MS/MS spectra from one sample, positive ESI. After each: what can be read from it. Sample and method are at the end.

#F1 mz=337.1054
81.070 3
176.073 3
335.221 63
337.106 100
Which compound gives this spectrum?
Best ion formula, uncertain: C18H18NaO5+. This ion alone may not settle the call. RT = 4.5 min

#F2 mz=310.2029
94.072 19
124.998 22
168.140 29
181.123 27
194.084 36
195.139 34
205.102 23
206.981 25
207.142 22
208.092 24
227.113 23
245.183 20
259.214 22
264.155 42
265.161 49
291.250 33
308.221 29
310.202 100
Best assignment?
Best ion formula, uncertain: C17H28NO4+. This scan alone may not settle the call. Much of the strong signal is not assigned to this ion. RT = 4.5 min

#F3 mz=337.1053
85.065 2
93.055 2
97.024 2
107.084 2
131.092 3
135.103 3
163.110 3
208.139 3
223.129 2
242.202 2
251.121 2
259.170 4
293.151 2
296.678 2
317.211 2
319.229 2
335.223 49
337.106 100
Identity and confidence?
Best ion formula, uncertain: C18H18NaO5+. This scan alone may not settle the call. RT = 4.5 min

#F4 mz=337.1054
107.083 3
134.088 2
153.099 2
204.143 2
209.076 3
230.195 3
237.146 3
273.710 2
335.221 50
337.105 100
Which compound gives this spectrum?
Best ion formula, uncertain: C18H18NaO5+. This scan alone may not settle the call. RT = 4.6 min

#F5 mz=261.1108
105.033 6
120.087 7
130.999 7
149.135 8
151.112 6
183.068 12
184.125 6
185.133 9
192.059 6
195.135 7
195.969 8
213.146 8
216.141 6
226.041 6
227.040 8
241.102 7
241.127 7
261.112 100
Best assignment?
Best ion formula, uncertain: C13H18NaO4+. This scan alone may not settle the call. RT = 4.6 min

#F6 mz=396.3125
81.073 2
84.082 2
85.028 37 C4H5O2+
93.069 2 C7H9+
95.083 2
111.103 2
125.096 2 C8H13O+
129.077 4
139.073 2
144.102 5 C7H14NO2+
147.119 2
155.101 2
157.051 2 C7H9O4+
183.138 2 C11H19O2+
217.197 2 C16H25+
221.126 2
337.244 2
396.313 100 C23H42NO4+ precursor
Best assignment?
Best ion formula, uncertain: C23H42NO4+. RT = 4.6 min

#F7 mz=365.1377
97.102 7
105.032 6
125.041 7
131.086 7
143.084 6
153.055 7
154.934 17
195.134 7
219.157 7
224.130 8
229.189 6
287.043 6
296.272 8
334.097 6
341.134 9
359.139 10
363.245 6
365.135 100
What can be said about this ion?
Best ion formula, uncertain: C20H22NaO5+. This scan alone may not settle the call. RT = 4.8 min

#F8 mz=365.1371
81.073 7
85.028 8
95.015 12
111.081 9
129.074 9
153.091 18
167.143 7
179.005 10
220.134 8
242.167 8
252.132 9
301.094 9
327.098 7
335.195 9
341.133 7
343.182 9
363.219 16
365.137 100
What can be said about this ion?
Best ion formula, uncertain: C20H22NaO5+. This scan alone may not settle the call. RT = 4.8 min

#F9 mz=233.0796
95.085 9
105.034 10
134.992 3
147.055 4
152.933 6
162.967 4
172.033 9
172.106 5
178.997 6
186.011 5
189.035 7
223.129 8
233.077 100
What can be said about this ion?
Best ion formula, uncertain: C11H14NaO4+. This scan alone may not settle the call. RT = 4.8 min

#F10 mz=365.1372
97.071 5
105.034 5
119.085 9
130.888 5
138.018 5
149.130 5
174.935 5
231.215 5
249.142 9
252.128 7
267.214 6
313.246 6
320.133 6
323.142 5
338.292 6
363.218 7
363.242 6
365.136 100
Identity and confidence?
Best ion formula, uncertain: C20H22NaO5+. This scan alone may not settle the call. RT = 4.8 min

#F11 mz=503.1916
99.044 5 C5H7O2+
105.034 28 C7H5O+
149.036 7
149.061 100 C9H9O2+
150.063 15
193.086 10 C11H13O3+
337.127 5 C17H21O7+
Annotation?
Likely formula C26H30O10 ([M+H]+, ion C26H31O10+). RT = 4.8 min.
Chance of each structure for C26H30O10 [M+H]+: O=C(CCC(=O)OCCOCCOC(=O)c1ccccc1)OCCOCCOC(=O)c1ccccc1 (in silico), p=0.15; none of these, p=0.85

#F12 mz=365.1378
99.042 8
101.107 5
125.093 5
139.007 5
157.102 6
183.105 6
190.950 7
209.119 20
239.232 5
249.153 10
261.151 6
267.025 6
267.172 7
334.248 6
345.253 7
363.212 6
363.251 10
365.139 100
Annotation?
Best ion formula, uncertain: C20H22NaO5+. This scan alone may not settle the call. RT = 4.8 min

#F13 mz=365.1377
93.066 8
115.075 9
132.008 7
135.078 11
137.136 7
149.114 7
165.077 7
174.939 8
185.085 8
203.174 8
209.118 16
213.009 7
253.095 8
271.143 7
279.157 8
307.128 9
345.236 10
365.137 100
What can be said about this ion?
Best ion formula, uncertain: C20H22NaO5+. This scan alone may not settle the call. RT = 4.9 min

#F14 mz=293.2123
83.084 6
95.052 10
99.082 8
109.100 5 C8H13+
119.086 5 C9H11+
147.082 5
149.097 7 C10H13O+
151.112 100 C10H15O+
152.116 7
159.118 6
165.130 4
177.125 19
223.129 6
273.165 5
275.201 10 C18H27O2+ loss of H2O
276.200 6
291.189 5
293.213 86 C18H29O3+ precursor
Annotation?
The ion is C18H29O3+. This scan alone may not settle the call. RT = 4.9 min

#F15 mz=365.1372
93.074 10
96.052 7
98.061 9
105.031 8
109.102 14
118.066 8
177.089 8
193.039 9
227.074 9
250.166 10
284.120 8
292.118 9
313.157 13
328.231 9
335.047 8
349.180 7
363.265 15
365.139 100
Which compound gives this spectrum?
Best ion formula, uncertain: C20H22NaO5+. This scan alone may not settle the call. RT = 4.9 min

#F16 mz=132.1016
86.050 5
86.096 100 C5H12N+ loss of CH2O2
87.098 6
109.019 11
125.962 7
132.101 15 C6H14NO2+ precursor
Best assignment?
Tentatively Leucine, CC(C)CC(N)C(=O)O or a related isomer (C6H13NO2, [M+H]+). Class: Carboxylic acids and derivatives. RT = 4.9 min.
Chance of each structure for C6H13NO2 [M+H]+: Leucine, CC(C)CC(N)C(=O)O, p=0.64; Isoleucine, CCC(C)C(N)C(=O)O, p=0.05; none of these, p=0.31

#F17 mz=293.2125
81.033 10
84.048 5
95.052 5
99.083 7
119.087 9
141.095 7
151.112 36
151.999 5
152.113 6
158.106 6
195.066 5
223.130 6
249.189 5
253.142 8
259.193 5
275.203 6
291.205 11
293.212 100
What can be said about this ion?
Best ion formula, uncertain: C18H29O3+. RT = 4.9 min

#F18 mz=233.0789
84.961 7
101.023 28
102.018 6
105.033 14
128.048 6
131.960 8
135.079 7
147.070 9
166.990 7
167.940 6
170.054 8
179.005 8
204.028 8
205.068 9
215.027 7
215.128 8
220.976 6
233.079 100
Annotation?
Best ion formula, uncertain: C11H14NaO4+. RT = 4.9 min

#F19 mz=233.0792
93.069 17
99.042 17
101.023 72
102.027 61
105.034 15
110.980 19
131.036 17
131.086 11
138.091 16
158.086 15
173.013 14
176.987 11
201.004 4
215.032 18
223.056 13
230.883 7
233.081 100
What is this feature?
By mass alone: 131.086 C10H11+, 101.023 C4H5O3+. RT = 4.9 min

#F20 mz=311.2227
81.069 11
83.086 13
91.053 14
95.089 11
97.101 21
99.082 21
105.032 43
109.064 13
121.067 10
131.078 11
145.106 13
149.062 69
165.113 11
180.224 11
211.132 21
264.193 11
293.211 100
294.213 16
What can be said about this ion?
Likely formula C18H30O4 ([M+H]+, ion C18H31O4+). Much of the strong signal is not assigned to this ion. RT = 4.9 min

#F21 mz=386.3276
84.081 17 C5H10N+
85.028 78 C4H5O2+
85.065 6 C5H9O+
101.060 6 C5H9O2+
105.072 14
119.073 6
147.124 6
151.046 7
208.188 6
211.077 9
215.024 6
215.158 7
231.148 7
257.165 7
283.195 6
327.258 15
370.310 20
386.328 100 C22H44NO4+ precursor
Which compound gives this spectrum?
Best ion formula, uncertain: C22H44NO4+. Class: Fatty Acyls. RT = 4.9 min

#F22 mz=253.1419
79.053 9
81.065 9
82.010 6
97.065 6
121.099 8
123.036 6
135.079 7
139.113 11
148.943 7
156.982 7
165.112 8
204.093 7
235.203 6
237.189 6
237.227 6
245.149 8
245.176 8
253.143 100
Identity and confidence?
Best ion formula, uncertain: C12H22NaO4+. RT = 5.0 min

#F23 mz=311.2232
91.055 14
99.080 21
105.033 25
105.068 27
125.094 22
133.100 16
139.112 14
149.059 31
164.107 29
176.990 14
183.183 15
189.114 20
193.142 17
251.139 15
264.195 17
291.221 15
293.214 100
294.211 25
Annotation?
Likely formula C18H30O4 ([M+H]+, ion C18H31O4+). RT = 5.0 min

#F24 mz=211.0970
86.072 9
95.048 12
95.086 9 C7H11+
98.058 9
105.033 64 C7H5O+
106.035 14
107.043 11
117.089 11
130.078 11 C10H10+•
135.083 8
143.999 13
148.956 10
149.060 100 C9H9O2+ loss of C2H6O2
150.037 10
154.100 17
155.002 11
159.101 11
211.097 9 C11H15O4+ precursor
Identity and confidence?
Likely formula C11H14O4 ([M+H]+, ion C11H15O4+). RT = 5.0 min.
Chance of each structure for C11H14O4 [M+H]+: 2-(2-Hydroxyethoxy)ethyl benzoate, O=C(OCCOCCO)c1ccccc1, p=0.36; 2-(methoxymethoxy)ethyl benzoate, COCOCCOC(=O)c1ccccc1, p=0.04; none of these, p=0.60

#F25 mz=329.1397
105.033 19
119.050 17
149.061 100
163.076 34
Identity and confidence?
The ion is C19H21O5+. This scan alone may not settle the call. RT = 5.0 min

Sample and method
Organism: Homo sapiens
Instrument: maXis
Recent antibiotic use: <1 week
Material: stool
Clinical group: rotavirus vaccine responder
Extract: ethanol extraction
Title: CMI - UVA Fecal Metabolomics 10.11.2018
Accession: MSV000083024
